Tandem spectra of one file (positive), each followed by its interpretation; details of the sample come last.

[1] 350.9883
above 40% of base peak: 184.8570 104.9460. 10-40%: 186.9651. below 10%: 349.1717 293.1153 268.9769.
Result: Likely inorganic or metal-containing ion. (p = 0.80). RT 6.2 min.

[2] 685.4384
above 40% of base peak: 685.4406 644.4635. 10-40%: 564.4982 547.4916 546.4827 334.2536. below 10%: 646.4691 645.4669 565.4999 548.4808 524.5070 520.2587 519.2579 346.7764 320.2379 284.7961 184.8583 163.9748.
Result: Ion formula probably C42H63NaO4P+. Another ion of the same compound would help confirm this. RT 6.7 min.

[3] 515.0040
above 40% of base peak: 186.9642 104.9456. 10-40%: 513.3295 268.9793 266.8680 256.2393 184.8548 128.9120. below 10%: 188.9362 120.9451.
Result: Likely inorganic or metal-containing ion. (p = 0.80). RT 6.1 min.

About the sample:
Species: Bacteroides thetaiotaomicron
MS platform: impact HD
Preparation in this study: Cultures in diluted BHI, anaerobic, 48 h; extracted with 50% methanol-water; UltiMate 3000 UPLC, Kinetex C18 column (50x2.1 mm, 1.7 um), Maxis Impact Q-TOF, ESI positive mode.
Extract: 50% methanol-water
Strain: VPI-5482
Treatment: coffee extract
Medium: diluted BHI
Setting: anaerobic
Time: 48 h
Study: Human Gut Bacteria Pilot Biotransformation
